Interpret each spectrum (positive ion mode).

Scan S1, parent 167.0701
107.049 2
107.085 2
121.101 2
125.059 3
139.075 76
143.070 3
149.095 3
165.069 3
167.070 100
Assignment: Composition C9H11O3+; not identified further. A better scan would help confirm this. Elutes at 5.4 min.
Peak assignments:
  167.070 = C9H11O3+ (precursor)
  139.075 = C8H11O2+ (loss of CO)
  125.059 = C7H9O2+ (loss of C2H2O)

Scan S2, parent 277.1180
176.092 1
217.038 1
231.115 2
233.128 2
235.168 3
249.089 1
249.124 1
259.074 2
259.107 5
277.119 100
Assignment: Losses from the precursor: H2O to 259.107, CO2 to 233.128. Formula: undetermined. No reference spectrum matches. Elutes at 1.5 min.

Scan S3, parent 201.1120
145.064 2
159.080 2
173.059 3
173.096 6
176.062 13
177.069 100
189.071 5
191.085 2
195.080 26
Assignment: Composition C10H17O4+; not identified further. May be an in-source fragment. Elutes at 6.0 min.

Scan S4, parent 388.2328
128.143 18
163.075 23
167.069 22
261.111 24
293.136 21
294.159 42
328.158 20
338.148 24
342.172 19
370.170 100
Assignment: Low-mass fragments fit 128.143 C8H18N+. Formula: undetermined. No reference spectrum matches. Elutes at 6.2 min.

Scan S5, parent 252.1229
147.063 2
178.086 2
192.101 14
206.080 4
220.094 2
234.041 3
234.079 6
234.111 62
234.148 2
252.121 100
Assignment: Ion C13H18NO4+, likely [M+H]+ of C13H17NO4; structure open. Elutes at 2.0 min.
Peak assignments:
  252.121 = C13H18NO4+ (precursor)
  234.111 = C13H16NO3+ (loss of H2O)
  206.080 = C11H12NO3+ (loss of C2H6O)
  192.101 = C11H14NO2+ (loss of C2H4O2)

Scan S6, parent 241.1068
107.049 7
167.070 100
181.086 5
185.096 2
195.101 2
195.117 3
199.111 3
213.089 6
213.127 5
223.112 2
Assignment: Ranked ion formulas (unconfirmed): C12H17O5+ 0.76. If right, neutral C12H16O5, [M+H]+. Assuming C12H17O5+: main product ions: 181.086 C10H13O3+, 167.070 C9H11O3+, 107.049 C7H7O+. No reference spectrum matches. Elutes at 4.6 min.

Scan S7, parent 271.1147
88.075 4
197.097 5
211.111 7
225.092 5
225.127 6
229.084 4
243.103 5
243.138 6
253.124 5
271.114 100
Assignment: Low-mass fragments fit 88.075 C4H10NO+. Formula: undetermined. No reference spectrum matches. Elutes at 4.1 min.

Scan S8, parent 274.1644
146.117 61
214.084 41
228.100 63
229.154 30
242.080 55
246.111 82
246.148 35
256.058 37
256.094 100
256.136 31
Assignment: Ion formula probably C13H24NO5+. The call may need more than this one scan. Elutes at 3.8 min.

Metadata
Source given for the study: environmental samples
Mass spectrometer: LTQ Orbitrap Elite
This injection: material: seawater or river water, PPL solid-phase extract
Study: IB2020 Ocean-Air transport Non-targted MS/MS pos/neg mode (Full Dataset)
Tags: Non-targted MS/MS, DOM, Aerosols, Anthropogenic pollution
